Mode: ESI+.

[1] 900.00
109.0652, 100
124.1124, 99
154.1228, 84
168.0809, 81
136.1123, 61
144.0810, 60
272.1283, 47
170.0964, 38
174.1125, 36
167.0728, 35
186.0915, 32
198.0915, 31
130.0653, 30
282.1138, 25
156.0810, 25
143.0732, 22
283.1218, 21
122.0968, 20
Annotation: Small ions: 174.1125 C8H16NO3+, 170.0964 C12H12N+, 156.0810 C11H10N+, 154.1228 C9H16NO+, 144.0810 C10H10N+, 136.1123 C9H14N+, 130.0653 C9H8N+, 124.1124 C8H14N+, 122.0968 C8H12N+, 109.0652 C7H9O+. Possible markers: 130.0653 (indole methylene). tR 6.4 min.

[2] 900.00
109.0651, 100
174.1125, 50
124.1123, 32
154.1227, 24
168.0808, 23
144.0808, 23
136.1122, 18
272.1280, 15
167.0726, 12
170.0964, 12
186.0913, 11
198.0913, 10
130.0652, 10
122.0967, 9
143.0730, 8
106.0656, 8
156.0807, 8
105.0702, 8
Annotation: Small ions: 174.1125 C8H16NO3+, 170.0964 C12H12N+, 156.0807 C11H10N+, 154.1227 C9H16NO+, 144.0808 C10H10N+, 136.1122 C9H14N+, 130.0652 C9H8N+, 124.1123 C8H14N+, 122.0967 C8H12N+, 109.0651 C7H9O+, 106.0656 C7H8N+, 105.0702 C8H9+. tR 6.5 min.

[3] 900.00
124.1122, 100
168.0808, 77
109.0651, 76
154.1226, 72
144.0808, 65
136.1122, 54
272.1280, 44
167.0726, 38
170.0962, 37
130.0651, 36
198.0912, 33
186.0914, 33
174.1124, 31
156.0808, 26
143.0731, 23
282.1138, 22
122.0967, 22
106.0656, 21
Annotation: Small ions: 174.1124 C8H16NO3+, 170.0962 C12H12N+, 156.0808 C11H10N+, 154.1226 C9H16NO+, 144.0808 C10H10N+, 136.1122 C9H14N+, 130.0651 C9H8N+, 124.1122 C8H14N+, 122.0967 C8H12N+, 109.0651 C7H9O+, 106.0656 C7H8N+. Possible markers: 130.0651 (indole methylene). tR 6.4 min.

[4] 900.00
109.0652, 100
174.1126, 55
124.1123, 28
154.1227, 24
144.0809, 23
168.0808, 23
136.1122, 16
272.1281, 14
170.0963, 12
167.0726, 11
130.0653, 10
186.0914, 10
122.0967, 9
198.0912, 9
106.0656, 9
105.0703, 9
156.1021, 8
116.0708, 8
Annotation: Small ions: 174.1126 C8H16NO3+, 170.0963 C12H12N+, 156.1021 C8H14NO2+, 154.1227 C9H16NO+, 144.0809 C10H10N+, 136.1122 C9H14N+, 130.0653 C9H8N+, 124.1123 C8H14N+, 122.0967 C8H12N+, 116.0708 C5H10NO2+, 109.0652 C7H9O+, 106.0656 C7H8N+, 105.0703 C8H9+. tR 6.5 min.

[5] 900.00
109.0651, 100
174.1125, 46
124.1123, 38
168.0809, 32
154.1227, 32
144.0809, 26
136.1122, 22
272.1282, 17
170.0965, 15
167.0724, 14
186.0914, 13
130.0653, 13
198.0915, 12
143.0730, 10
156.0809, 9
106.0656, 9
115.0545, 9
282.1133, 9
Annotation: Small ions: 174.1125 C8H16NO3+, 170.0965 C12H12N+, 156.0809 C11H10N+, 154.1227 C9H16NO+, 144.0809 C10H10N+, 136.1122 C9H14N+, 130.0653 C9H8N+, 124.1123 C8H14N+, 115.0545 C9H7+, 109.0651 C7H9O+, 106.0656 C7H8N+. tR 6.5 min.

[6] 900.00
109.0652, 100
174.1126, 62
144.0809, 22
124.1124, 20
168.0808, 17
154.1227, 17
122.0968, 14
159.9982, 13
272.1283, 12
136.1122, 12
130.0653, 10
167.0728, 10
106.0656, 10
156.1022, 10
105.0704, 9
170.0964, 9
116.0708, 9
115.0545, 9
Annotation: Small ions: 174.1126 C8H16NO3+, 170.0964 C12H12N+, 156.1022 C8H14NO2+, 154.1227 C9H16NO+, 144.0809 C10H10N+, 136.1122 C9H14N+, 130.0653 C9H8N+, 124.1124 C8H14N+, 122.0968 C8H12N+, 116.0708 C5H10NO2+, 115.0545 C9H7+, 109.0652 C7H9O+, 106.0656 C7H8N+, 105.0704 C8H9+. tR 6.5 min.

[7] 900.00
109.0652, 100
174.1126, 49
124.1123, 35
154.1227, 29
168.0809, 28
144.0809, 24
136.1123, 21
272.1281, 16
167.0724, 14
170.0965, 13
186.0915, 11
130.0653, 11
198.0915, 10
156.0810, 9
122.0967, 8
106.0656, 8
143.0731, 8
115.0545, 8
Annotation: Small ions: 174.1126 C8H16NO3+, 170.0965 C12H12N+, 156.0810 C11H10N+, 154.1227 C9H16NO+, 144.0809 C10H10N+, 136.1123 C9H14N+, 130.0653 C9H8N+, 124.1123 C8H14N+, 122.0967 C8H12N+, 115.0545 C9H7+, 109.0652 C7H9O+, 106.0656 C7H8N+. tR 6.5 min.

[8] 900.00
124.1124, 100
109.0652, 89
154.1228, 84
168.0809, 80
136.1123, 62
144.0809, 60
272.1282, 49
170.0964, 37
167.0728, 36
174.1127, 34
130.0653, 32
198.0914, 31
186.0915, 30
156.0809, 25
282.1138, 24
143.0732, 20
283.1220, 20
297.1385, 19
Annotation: Small ions: 174.1127 C8H16NO3+, 170.0964 C12H12N+, 156.0809 C11H10N+, 154.1228 C9H16NO+, 144.0809 C10H10N+, 136.1123 C9H14N+, 130.0653 C9H8N+, 124.1124 C8H14N+, 109.0652 C7H9O+. Possible markers: 130.0653 (indole methylene). tR 6.4 min.

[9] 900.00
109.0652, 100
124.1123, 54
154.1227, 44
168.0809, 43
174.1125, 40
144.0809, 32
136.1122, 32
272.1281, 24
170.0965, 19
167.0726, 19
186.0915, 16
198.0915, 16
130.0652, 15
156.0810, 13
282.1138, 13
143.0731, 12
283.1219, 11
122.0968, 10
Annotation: Small ions: 174.1125 C8H16NO3+, 170.0965 C12H12N+, 156.0810 C11H10N+, 154.1227 C9H16NO+, 144.0809 C10H10N+, 136.1122 C9H14N+, 130.0652 C9H8N+, 124.1123 C8H14N+, 122.0968 C8H12N+, 109.0652 C7H9O+. Possible markers: 130.0652 (indole methylene). tR 6.5 min.

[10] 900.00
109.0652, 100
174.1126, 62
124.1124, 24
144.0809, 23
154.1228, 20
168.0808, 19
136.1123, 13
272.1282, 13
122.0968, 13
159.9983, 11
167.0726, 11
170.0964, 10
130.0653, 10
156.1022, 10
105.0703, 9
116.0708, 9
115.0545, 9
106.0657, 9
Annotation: Small ions: 174.1126 C8H16NO3+, 170.0964 C12H12N+, 156.1022 C8H14NO2+, 154.1228 C9H16NO+, 144.0809 C10H10N+, 136.1123 C9H14N+, 130.0653 C9H8N+, 124.1124 C8H14N+, 122.0968 C8H12N+, 116.0708 C5H10NO2+, 115.0545 C9H7+, 109.0652 C7H9O+, 106.0657 C7H8N+, 105.0703 C8H9+. tR 6.5 min.

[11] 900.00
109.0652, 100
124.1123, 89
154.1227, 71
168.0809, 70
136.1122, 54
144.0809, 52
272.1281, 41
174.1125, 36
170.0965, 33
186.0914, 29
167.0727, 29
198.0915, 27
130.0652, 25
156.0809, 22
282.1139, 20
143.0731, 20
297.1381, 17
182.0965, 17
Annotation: Small ions: 174.1125 C8H16NO3+, 170.0965 C12H12N+, 156.0809 C11H10N+, 154.1227 C9H16NO+, 144.0809 C10H10N+, 136.1122 C9H14N+, 130.0652 C9H8N+, 124.1123 C8H14N+, 109.0652 C7H9O+. Possible markers: 130.0652 (indole methylene). tR 6.4 min.

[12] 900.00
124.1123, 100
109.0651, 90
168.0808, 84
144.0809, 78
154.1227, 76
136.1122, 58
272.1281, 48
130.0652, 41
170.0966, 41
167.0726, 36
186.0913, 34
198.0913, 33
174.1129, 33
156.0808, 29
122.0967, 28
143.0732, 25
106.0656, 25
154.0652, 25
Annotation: Small ions: 174.1129 C8H16NO3+, 170.0966 C12H12N+, 156.0808 C11H10N+, 154.1227 C9H16NO+, 144.0809 C10H10N+, 136.1122 C9H14N+, 130.0652 C9H8N+, 124.1123 C8H14N+, 122.0967 C8H12N+, 109.0651 C7H9O+, 106.0656 C7H8N+. Possible markers: 130.0652 (indole methylene). tR 6.4 min.

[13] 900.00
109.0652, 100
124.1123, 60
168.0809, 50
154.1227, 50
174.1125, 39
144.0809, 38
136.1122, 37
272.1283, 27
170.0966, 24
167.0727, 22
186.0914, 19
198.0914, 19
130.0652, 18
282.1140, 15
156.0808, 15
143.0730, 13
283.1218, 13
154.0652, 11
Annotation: Small ions: 174.1125 C8H16NO3+, 170.0966 C12H12N+, 156.0808 C11H10N+, 154.1227 C9H16NO+, 144.0809 C10H10N+, 136.1122 C9H14N+, 130.0652 C9H8N+, 124.1123 C8H14N+, 109.0652 C7H9O+. Possible markers: 130.0652 (indole methylene). tR 6.5 min.

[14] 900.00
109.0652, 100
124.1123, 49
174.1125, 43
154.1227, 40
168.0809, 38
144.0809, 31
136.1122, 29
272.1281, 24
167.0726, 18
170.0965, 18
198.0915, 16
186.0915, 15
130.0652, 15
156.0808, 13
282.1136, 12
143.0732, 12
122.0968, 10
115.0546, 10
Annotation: Small ions: 174.1125 C8H16NO3+, 170.0965 C12H12N+, 156.0808 C11H10N+, 154.1227 C9H16NO+, 144.0809 C10H10N+, 136.1122 C9H14N+, 130.0652 C9H8N+, 124.1123 C8H14N+, 122.0968 C8H12N+, 115.0546 C9H7+, 109.0652 C7H9O+. Possible markers: 130.0652 (indole methylene). tR 6.5 min.

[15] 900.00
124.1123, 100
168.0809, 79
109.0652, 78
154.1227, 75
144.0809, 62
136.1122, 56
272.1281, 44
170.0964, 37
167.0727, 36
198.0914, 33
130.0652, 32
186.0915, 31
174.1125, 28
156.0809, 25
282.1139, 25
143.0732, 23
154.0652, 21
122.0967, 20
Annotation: Small ions: 174.1125 C8H16NO3+, 170.0964 C12H12N+, 156.0809 C11H10N+, 154.1227 C9H16NO+, 144.0809 C10H10N+, 136.1122 C9H14N+, 130.0652 C9H8N+, 124.1123 C8H14N+, 122.0967 C8H12N+, 109.0652 C7H9O+. Possible markers: 130.0652 (indole methylene). tR 6.4 min.

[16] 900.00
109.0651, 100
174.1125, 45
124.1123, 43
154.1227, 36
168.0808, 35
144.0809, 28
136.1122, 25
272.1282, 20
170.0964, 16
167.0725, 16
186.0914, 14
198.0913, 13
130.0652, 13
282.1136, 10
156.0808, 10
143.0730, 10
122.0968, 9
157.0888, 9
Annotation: Small ions: 174.1125 C8H16NO3+, 170.0964 C12H12N+, 156.0808 C11H10N+, 154.1227 C9H16NO+, 144.0809 C10H10N+, 136.1122 C9H14N+, 130.0652 C9H8N+, 124.1123 C8H14N+, 122.0968 C8H12N+, 109.0651 C7H9O+. tR 6.5 min.

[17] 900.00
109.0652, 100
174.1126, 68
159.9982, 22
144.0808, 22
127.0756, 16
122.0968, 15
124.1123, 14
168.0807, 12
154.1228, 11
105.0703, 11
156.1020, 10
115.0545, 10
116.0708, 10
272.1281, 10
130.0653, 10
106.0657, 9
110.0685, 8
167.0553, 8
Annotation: Small ions: 174.1126 C8H16NO3+, 156.1020 C8H14NO2+, 154.1228 C9H16NO+, 144.0808 C10H10N+, 130.0653 C9H8N+, 127.0756 C7H11O2+, 124.1123 C8H14N+, 122.0968 C8H12N+, 116.0708 C5H10NO2+, 115.0545 C9H7+, 109.0652 C7H9O+, 106.0657 C7H8N+, 105.0703 C8H9+. tR 6.6 min.

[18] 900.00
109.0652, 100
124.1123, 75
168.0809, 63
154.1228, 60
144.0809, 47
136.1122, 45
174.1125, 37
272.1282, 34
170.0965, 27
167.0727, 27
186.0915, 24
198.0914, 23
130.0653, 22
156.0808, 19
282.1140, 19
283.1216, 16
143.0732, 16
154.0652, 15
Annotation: Small ions: 174.1125 C8H16NO3+, 170.0965 C12H12N+, 156.0808 C11H10N+, 154.1228 C9H16NO+, 144.0809 C10H10N+, 136.1122 C9H14N+, 130.0653 C9H8N+, 124.1123 C8H14N+, 109.0652 C7H9O+. Possible markers: 130.0653 (indole methylene). tR 6.4 min.

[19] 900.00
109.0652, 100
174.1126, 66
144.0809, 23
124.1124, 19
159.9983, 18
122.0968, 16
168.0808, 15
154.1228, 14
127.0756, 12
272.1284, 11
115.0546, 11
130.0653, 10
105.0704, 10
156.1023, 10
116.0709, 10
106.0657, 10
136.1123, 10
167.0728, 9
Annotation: Small ions: 174.1126 C8H16NO3+, 156.1023 C8H14NO2+, 154.1228 C9H16NO+, 144.0809 C10H10N+, 136.1123 C9H14N+, 130.0653 C9H8N+, 127.0756 C7H11O2+, 124.1124 C8H14N+, 122.0968 C8H12N+, 116.0709 C5H10NO2+, 115.0546 C9H7+, 109.0652 C7H9O+, 106.0657 C7H8N+, 105.0704 C8H9+. tR 6.6 min.

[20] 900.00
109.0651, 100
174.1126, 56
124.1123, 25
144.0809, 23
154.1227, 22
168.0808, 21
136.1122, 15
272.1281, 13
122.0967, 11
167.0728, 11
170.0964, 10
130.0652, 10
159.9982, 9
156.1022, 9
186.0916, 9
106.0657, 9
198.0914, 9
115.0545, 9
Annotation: Small ions: 174.1126 C8H16NO3+, 170.0964 C12H12N+, 156.1022 C8H14NO2+, 154.1227 C9H16NO+, 144.0809 C10H10N+, 136.1122 C9H14N+, 130.0652 C9H8N+, 124.1123 C8H14N+, 122.0967 C8H12N+, 115.0545 C9H7+, 109.0651 C7H9O+, 106.0657 C7H8N+. tR 6.5 min.

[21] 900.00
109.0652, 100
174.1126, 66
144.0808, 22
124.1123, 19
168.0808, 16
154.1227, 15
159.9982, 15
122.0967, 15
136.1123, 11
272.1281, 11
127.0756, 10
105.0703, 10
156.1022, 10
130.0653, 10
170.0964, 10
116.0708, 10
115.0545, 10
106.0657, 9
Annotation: Small ions: 174.1126 C8H16NO3+, 170.0964 C12H12N+, 156.1022 C8H14NO2+, 154.1227 C9H16NO+, 144.0808 C10H10N+, 136.1123 C9H14N+, 130.0653 C9H8N+, 127.0756 C7H11O2+, 124.1123 C8H14N+, 122.0967 C8H12N+, 116.0708 C5H10NO2+, 115.0545 C9H7+, 109.0652 C7H9O+, 106.0657 C7H8N+, 105.0703 C8H9+. tR 6.5 min.

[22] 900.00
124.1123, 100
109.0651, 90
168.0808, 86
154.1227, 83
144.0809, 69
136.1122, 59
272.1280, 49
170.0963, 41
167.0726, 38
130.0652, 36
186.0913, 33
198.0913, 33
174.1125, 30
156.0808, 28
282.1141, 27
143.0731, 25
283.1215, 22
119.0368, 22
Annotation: Small ions: 174.1125 C8H16NO3+, 170.0963 C12H12N+, 156.0808 C11H10N+, 154.1227 C9H16NO+, 144.0809 C10H10N+, 136.1122 C9H14N+, 130.0652 C9H8N+, 124.1123 C8H14N+, 109.0651 C7H9O+. Possible markers: 130.0652 (indole methylene). tR 6.4 min.

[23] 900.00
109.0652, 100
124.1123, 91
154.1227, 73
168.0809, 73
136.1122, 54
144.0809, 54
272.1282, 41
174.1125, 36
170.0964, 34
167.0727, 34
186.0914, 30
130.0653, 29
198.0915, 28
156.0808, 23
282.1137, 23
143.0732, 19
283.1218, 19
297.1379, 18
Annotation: Small ions: 174.1125 C8H16NO3+, 170.0964 C12H12N+, 156.0808 C11H10N+, 154.1227 C9H16NO+, 144.0809 C10H10N+, 136.1122 C9H14N+, 130.0653 C9H8N+, 124.1123 C8H14N+, 109.0652 C7H9O+. Possible markers: 130.0653 (indole methylene). tR 6.4 min.

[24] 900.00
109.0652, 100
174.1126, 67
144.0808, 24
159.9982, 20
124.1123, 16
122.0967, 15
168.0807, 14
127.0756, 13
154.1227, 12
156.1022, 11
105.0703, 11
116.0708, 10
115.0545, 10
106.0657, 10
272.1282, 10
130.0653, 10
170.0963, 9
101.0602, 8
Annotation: Small ions: 174.1126 C8H16NO3+, 170.0963 C12H12N+, 156.1022 C8H14NO2+, 154.1227 C9H16NO+, 144.0808 C10H10N+, 130.0653 C9H8N+, 127.0756 C7H11O2+, 124.1123 C8H14N+, 122.0967 C8H12N+, 116.0708 C5H10NO2+, 115.0545 C9H7+, 109.0652 C7H9O+, 106.0657 C7H8N+, 105.0703 C8H9+, 101.0602 C5H9O2+. tR 6.6 min.

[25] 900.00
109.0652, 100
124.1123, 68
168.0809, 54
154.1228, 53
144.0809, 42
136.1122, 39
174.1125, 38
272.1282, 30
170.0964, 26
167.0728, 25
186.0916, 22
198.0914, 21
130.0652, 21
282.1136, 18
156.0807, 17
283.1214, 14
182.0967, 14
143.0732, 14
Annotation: Small ions: 174.1125 C8H16NO3+, 170.0964 C12H12N+, 156.0807 C11H10N+, 154.1228 C9H16NO+, 144.0809 C10H10N+, 136.1122 C9H14N+, 130.0652 C9H8N+, 124.1123 C8H14N+, 109.0652 C7H9O+. Possible markers: 130.0652 (indole methylene). tR 6.4 min.

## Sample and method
Instrument: Q Exactive HF
Preparation in this study: Mixture of known natural product standards analysed on a Q Exactive HF with DDA MS/MS or all-ion fragmentation.
Method: all ion fragmentation (AIF), Q Exactive HF
Material: mixture of known natural products
Run type: standard
Project: DDA MS/MS and AIF of a mixture of known Natural Products.
Accession: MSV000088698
